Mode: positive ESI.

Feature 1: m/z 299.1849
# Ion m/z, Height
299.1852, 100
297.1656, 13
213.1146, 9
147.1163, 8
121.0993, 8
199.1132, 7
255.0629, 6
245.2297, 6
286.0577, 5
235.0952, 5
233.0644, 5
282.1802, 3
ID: Tentative composition C16H27O5+. A better scan would help confirm this. RT 4.0 min.

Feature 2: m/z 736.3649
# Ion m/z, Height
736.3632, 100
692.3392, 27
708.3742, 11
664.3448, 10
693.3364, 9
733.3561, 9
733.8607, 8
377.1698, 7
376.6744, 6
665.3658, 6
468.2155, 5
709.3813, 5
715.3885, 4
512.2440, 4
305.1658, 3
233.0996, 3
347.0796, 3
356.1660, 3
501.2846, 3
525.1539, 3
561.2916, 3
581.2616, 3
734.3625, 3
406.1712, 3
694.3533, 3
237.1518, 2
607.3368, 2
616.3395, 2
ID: The ion is C35H51N7NaO9+. This ion alone may not settle the call. RT 3.6 min.

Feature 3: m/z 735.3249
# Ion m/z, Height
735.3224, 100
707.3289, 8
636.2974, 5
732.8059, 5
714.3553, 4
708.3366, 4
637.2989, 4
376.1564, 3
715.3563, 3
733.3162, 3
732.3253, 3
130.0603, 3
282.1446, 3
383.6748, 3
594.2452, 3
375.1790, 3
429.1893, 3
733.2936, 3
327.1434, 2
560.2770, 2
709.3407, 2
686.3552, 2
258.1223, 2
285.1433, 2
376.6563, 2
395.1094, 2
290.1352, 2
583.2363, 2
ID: [M+Na]+ of C37H44N8O7; a weak lead is Citrusin II, CC1NC(=O)C2CCCN2C(=O)CNC(=O)CNC(=O)C(Cc2c[nH]c3ccccc23)NC(=O)C(Cc2ccccc2)NC(=O)C2CCCN2C1=O or something close to it. A better scan would help confirm this. (p = 0.51). RT 3.9 min.
Peaks:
  m/z 707.3289 C36H44N8NaO6+
  m/z 130.0603 C4H8N3O2+

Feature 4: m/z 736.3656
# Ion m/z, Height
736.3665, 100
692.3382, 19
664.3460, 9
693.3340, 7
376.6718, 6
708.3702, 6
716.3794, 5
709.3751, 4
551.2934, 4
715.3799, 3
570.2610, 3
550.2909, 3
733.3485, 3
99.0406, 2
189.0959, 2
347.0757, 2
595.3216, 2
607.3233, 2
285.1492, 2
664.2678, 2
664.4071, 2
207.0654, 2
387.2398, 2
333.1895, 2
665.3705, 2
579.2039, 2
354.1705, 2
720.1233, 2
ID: Ion C35H51N7NaO9+, likely [M+Na]+ of C35H51N7O9; structure open. This ion alone may not settle the call. (p = 0.92). RT 3.6 min.
Peaks:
  m/z 736.3665 precursor
  m/z 708.3702 C34H51N7NaO8+
  m/z 664.2678 C30H39N7NaO9+
  m/z 579.2039 C27H32N4NaO9+

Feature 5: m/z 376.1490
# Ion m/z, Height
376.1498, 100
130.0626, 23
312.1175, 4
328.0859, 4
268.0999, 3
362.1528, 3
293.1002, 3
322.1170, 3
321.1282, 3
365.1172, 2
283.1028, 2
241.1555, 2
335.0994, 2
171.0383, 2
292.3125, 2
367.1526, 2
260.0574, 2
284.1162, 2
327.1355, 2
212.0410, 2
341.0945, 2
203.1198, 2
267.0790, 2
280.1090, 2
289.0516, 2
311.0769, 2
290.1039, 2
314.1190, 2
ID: Neutral losses: 3 H2O to 322.1170. Fragments with one fitting formula: 171.0383 C6H7N2O4+. Candidate ion formulas, none certain: C18H22N3O6+, score 0.20. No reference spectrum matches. RT 3.9 min.

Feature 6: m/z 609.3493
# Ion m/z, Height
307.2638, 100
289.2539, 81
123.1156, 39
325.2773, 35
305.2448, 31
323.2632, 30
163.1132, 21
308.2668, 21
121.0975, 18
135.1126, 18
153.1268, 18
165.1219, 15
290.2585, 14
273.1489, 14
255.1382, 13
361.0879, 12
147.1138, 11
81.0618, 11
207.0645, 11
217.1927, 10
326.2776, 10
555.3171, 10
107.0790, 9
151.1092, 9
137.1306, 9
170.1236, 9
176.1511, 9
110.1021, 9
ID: Neutral losses: 3 H2O to 555.3171. Fragments with one fitting formula: 165.1219 C6H17N2O3+. No confident formula. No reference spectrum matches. RT 3.6 min.

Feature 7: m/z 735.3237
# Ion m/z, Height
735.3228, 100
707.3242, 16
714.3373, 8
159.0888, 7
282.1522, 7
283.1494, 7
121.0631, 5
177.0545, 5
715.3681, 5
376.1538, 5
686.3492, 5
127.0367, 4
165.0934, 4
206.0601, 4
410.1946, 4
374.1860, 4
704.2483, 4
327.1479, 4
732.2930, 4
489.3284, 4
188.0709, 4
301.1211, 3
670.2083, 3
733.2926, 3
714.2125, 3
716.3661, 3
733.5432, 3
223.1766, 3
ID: [M+Na]+ of C37H44N8O7; a weak lead is Citrusin II, CC1NC(=O)C2CCCN2C(=O)CNC(=O)CNC(=O)C(Cc2c[nH]c3ccccc23)NC(=O)C(Cc2ccccc2)NC(=O)C2CCCN2C1=O or something close to it. A better scan would help confirm this. (p = 0.51). RT 4.0 min.
Peaks:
  m/z 735.3228 precursor
  m/z 707.3242 C36H44N8NaO6+
  m/z 188.0709 C11H10NO2+
  m/z 177.0545 C10H9O3+
  m/z 159.0888 C8H12N2Na+

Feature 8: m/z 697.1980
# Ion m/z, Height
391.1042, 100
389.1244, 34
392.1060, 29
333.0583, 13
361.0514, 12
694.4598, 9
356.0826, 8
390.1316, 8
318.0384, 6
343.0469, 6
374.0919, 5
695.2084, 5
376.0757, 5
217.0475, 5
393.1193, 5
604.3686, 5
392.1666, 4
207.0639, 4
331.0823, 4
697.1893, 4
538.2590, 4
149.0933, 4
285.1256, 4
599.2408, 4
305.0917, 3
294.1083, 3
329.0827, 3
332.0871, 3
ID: Tentative composition C31H37O18+. A better scan would help confirm this. (p = 0.87). RT 3.8 min.
Peaks:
  m/z 697.1893 precursor
  m/z 333.0583 C16H13O8+
  m/z 331.0823 C17H15O7+
  m/z 217.0475 C12H9O4+
  m/z 207.0639 C11H11O4+
Ranked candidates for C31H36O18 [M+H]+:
  0.16 COc1cc(-c2oc3c(OC)c(O)c(OC)c(OC)c3c(=O)c2OC2OC(COC(=O)CC(C)(O)CC(=O)O)C(O)C(O)C2O)ccc1O
  0.84 none of these

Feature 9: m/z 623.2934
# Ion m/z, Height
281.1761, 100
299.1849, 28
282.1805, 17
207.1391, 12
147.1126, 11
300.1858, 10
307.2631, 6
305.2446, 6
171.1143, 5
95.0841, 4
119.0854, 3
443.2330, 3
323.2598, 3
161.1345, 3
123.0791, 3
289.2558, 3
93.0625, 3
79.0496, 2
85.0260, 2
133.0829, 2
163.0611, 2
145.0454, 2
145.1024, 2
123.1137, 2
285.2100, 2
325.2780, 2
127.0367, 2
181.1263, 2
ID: Neutral losses: C12H20O10 to 299.1849. Candidate ion formulas, none certain: C32H44N2NaO9+, score 0.09. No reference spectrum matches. RT 3.6 min.

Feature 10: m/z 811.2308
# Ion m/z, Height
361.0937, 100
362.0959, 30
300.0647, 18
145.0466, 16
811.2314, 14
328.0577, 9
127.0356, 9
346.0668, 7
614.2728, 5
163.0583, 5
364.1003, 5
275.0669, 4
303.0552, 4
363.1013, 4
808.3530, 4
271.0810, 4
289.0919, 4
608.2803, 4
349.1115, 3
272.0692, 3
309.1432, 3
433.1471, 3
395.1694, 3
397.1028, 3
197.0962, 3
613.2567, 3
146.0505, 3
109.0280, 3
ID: Tentative composition C36H43O21+. (p = 0.80). RT 3.8 min.
Peaks:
  m/z 811.2314 precursor
  m/z 303.0552 C8H15O12+
  m/z 275.0669 C18H11O3+
  m/z 163.0583 C6H11O5+

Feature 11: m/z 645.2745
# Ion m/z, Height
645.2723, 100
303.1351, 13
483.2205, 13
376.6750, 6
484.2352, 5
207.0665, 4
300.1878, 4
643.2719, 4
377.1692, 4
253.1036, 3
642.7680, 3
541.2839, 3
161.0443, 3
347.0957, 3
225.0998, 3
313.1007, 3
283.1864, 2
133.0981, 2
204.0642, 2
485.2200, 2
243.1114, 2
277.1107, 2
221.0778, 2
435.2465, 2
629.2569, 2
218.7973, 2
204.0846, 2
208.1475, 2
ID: Neutral losses: C6H10O5 to 483.2205. No confident formula. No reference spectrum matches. RT 3.6 min.

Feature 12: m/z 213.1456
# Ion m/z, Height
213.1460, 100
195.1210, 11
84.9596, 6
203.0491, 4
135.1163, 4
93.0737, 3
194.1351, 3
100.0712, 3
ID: The ion is C10H22NaO3+. This ion alone may not settle the call. RT 3.9 min.

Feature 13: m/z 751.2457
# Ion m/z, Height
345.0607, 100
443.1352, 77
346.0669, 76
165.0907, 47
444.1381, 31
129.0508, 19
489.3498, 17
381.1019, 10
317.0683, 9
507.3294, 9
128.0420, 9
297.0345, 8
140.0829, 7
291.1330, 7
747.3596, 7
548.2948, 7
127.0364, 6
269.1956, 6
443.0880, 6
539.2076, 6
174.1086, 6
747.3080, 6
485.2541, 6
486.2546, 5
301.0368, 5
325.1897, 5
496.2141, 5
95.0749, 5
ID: Tentative composition C33H44NaO18+. A better scan would help confirm this. (p = 0.79). RT 4.0 min.
Peaks:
  m/z 443.0880 C11H23O18+
  m/z 317.0683 C9H17O12+
  m/z 291.1330 C18H20NaO2+
  m/z 165.0907 C10H13O2+
  m/z 129.0508 C4H10NaO3+
  m/z 127.0364 C4H8NaO3+

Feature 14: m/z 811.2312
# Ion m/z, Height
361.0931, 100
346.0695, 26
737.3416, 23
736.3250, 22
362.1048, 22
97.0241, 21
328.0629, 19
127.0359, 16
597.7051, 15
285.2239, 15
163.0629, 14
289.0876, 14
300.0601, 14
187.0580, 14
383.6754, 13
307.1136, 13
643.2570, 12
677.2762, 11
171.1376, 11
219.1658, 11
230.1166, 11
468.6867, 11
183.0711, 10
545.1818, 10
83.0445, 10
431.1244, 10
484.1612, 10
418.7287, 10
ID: Tentative composition C36H43O21+. A better scan would help confirm this. (p = 0.79). RT 3.9 min.
Peaks:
  m/z 545.1818 C24H33O14+
  m/z 431.1244 C29H19O4+
  m/z 307.1136 C16H19O6+
  m/z 289.0876 C19H13O3+
  m/z 187.0580 C8H11O5+
  m/z 171.1376 C10H19O2+

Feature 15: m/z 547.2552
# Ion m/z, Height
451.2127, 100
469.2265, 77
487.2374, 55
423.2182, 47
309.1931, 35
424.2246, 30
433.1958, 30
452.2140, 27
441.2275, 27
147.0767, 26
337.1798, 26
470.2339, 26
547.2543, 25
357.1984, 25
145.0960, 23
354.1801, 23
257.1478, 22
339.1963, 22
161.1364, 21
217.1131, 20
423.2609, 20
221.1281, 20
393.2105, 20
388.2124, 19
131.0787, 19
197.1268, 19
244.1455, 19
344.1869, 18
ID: Tentative composition C29H39O10+. A better scan would help confirm this. RT 3.7 min.

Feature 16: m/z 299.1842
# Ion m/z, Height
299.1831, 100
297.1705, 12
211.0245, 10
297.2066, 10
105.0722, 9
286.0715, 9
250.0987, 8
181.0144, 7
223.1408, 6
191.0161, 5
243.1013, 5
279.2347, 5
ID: Tentative composition C16H27O5+. A better scan would help confirm this. RT 4.0 min.

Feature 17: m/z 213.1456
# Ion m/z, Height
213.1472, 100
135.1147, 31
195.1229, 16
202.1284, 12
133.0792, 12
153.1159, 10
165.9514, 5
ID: Tentative composition C10H22NaO3+. This ion alone may not settle the call. RT 4.0 min.

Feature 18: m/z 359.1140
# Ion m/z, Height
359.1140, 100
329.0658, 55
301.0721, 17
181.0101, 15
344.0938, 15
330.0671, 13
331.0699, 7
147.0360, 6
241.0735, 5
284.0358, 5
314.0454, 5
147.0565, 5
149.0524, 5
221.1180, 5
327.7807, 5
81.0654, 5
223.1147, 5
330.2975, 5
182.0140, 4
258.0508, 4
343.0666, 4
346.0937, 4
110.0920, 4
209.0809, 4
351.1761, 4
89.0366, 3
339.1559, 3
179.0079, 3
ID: Ion C19H19O7+, likely [M+H]+ of C19H18O7; structure open. Class: Flavonoids. (p = 0.86). RT 3.9 min.
Peaks:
  m/z 359.1140 precursor
  m/z 329.0658 C17H13O7+
  m/z 301.0721 C16H13O6+
  m/z 209.0809 C11H13O4+
Ranked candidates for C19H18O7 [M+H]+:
  0.09 4'-Hydroxy-5,6,7,8-tetramethoxyflavone, COc1c(OC)c(OC)c2c(=O)cc(-c3ccc(O)cc3)oc2c1OC
  0.03 2-(3-hydroxy-4-methoxyphenyl)-5,7,8-trimethoxychromen-4-one, COc1ccc(-c2cc(=O)c3c(OC)cc(OC)c(OC)c3o2)cc1O
  0.88 none of these

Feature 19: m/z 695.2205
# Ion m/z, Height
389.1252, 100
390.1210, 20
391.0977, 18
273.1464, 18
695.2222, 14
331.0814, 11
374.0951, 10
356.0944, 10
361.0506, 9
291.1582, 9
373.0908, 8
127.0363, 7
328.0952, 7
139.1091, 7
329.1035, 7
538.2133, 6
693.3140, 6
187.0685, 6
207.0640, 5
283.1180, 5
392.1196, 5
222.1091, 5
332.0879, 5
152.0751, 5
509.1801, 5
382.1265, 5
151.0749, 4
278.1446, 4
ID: Tentative composition C32H39O17+. A better scan would help confirm this. (p = 0.79). RT 3.8 min.
Peaks:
  m/z 695.2222 precursor
  m/z 391.0977 C19H19O9+
  m/z 373.0908 C19H17O8+
  m/z 331.0814 C17H15O7+
  m/z 291.1582 C17H23O4+
  m/z 283.1180 C14H19O6+
  m/z 273.1464 C17H21O3+
  m/z 207.0640 C11H11O4+
  m/z 151.0749 C9H11O2+

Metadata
Organism or sample type: Citrus sinensis
Instrument: maXis 4G
Run details: material: leaf; extract: ethanol (100%)
Project: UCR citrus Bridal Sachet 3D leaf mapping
Keywords: citrus, orange, HLB, greening, leaf
